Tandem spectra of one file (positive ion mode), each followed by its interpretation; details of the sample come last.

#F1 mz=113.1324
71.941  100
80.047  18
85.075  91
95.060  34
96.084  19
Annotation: Not annotated. RT = 248 s

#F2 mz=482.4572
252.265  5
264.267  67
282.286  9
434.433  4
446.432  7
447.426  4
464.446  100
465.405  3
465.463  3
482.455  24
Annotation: A weak lead: Cer 30:1;O2, C30H59NO3, [M+H]+. A better scan would help confirm this. Estimated probability 0.56. RT = 334 s.
Peak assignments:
482.455 = C30H60NO3+ (precursor)
464.446 = C30H58NO2+ (loss of H2O)
434.433 = C29H56NO+ (loss of CH4O2)
264.267 = C18H34N+

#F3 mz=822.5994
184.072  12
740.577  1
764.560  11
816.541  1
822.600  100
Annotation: Likely formula C47H84NO8P ([M+H]+, ion C47H85NO8P+). Estimated probability 0.82. RT = 373 s.
Peak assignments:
822.600 = C47H85NO8P+ (precursor)
764.560 = C44H79NO7P+ (loss of C3H6O)
740.577 = C46H79NO4P+ (loss of CH6O4)
184.072 = C5H15NO4P+

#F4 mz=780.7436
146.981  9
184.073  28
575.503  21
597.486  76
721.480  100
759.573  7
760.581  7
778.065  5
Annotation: Best ion formula, uncertain: C49H98NO5+. RT = 380 s

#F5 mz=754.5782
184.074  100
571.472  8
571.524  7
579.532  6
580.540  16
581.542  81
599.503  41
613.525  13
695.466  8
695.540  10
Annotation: Best ion formula, uncertain: C43H81NO7P+. Estimated probability 0.62. RT = 390 s.
Peak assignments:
695.540 = C41H76O6P+ (loss of C2H5NO)
599.503 = C39H67O4+ (loss of C4H14NO3P)
579.532 = C37H71O4+ (loss of C6H10NO3P)
571.524 = C42H67+ (loss of CH14NO7P)
571.472 = C37H63O4+ (loss of C6H18NO3P)
184.074 = C5H15NO4P+

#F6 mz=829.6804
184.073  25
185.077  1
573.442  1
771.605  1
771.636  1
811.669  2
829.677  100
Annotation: Likely formula C47H93N2O7P ([M+H]+, ion C47H94N2O7P+). A better scan would help confirm this. Estimated probability 0.86. RT = 420 s.
Peak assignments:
829.677 = C47H94N2O7P+ (precursor)
811.669 = C47H92N2O6P+ (loss of H2O)
184.073 = C5H15NO4P+

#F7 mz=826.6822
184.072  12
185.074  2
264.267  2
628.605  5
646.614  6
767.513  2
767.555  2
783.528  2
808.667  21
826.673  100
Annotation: Neutral losses: H2O to 808.667, C6H12O6 to 646.614. RT = 465 s

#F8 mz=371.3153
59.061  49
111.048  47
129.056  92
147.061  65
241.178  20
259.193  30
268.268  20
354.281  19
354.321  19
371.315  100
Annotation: Best ion formula, uncertain: C22H43O4+. This spectrum alone may not be enough to confirm it. RT = 474 s

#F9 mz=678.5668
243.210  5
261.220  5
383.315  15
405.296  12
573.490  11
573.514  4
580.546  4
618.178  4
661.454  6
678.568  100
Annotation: Best ion formula, uncertain: C41H76NO6+. Estimated probability 0.73. RT = 498 s.
Peak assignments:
678.568 = C41H76NO6+ (precursor)
580.546 = C40H70NO+ (loss of CH6O5)
573.514 = C37H67NO3+•
383.315 = C23H43O4+
261.220 = C18H29O+
243.210 = C18H27+

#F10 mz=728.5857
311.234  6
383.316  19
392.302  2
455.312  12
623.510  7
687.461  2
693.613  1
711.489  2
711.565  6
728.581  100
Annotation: Best ion formula, uncertain: C45H78NO6+. Estimated probability 0.85. RT = 505 s.
Peak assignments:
728.581 = C45H78NO6+ (precursor)
623.510 = C37H69NO6+•
455.312 = C29H43O4+
392.302 = C20H42NO6+
383.316 = C23H43O4+

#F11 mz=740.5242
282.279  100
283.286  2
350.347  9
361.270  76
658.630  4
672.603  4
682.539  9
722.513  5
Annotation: Candidate ion formulas, none certain: C43H70N3O7+ 0.19. RT = 518 s

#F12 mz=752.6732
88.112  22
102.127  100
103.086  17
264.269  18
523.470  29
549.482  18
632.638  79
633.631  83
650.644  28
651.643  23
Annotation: Best ion formula, uncertain: C46H90NO6+. A better scan would help confirm this. RT = 536 s

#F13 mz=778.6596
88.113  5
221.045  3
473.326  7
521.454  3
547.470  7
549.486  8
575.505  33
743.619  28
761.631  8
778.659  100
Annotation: Neutral losses: NH3 to 761.631, H2O + NH3 to 743.619. RT = 536 s

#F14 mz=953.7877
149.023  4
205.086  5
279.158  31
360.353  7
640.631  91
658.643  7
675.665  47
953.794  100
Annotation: Best ion formula, uncertain: C59H105N2O7+. Another ion of the same compound would help confirm this. RT = 554 s

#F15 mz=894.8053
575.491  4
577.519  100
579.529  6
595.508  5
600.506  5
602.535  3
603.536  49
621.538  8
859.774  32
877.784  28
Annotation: Best ion formula, uncertain: C55H106NO7+. RT = 576 s

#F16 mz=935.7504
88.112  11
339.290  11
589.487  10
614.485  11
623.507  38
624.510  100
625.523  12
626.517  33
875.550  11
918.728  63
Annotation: Best ion formula, uncertain: C59H100NO7+. RT = 577 s

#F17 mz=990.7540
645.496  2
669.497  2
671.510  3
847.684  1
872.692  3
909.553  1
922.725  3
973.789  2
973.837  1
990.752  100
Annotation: Best ion formula, uncertain: C65H100NO6+. Estimated probability 0.61. RT = 582 s.
Peak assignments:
990.752 = C65H100NO6+ (precursor)
922.725 = C61H96NO5+ (loss of C4H4O)
872.692 = C60H90NO3+ (loss of C5H10O3)
671.510 = C41H69NO6+•
669.497 = C41H67NO6+•
645.496 = C39H67NO6+•

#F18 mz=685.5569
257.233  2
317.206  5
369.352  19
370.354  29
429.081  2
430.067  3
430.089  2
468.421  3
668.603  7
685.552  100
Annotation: Best ion formula, uncertain: C45H74NaO3+. RT = 603 s

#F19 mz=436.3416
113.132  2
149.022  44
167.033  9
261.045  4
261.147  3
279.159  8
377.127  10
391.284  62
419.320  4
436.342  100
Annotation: Likely formula C26H42O4 ([M+NH4]+, ion C26H46NO4+). A better scan would help confirm this. Estimated probability 0.85. RT = 741 s.
Peak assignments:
436.342 = C26H46NO4+ (precursor)
391.284 = C24H39O4+ (loss of C2H7N)
279.159 = C16H23O4+ (loss of C10H23N)
167.033 = C8H7O4+
149.022 = C8H5O3+

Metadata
Organism: Homo sapiens
Sample: method: positive mode QTOF; material: serum; treatment: subcutaneous leptin; time: baseline; clinical group: fatty liver disease (NAFLD)
Title: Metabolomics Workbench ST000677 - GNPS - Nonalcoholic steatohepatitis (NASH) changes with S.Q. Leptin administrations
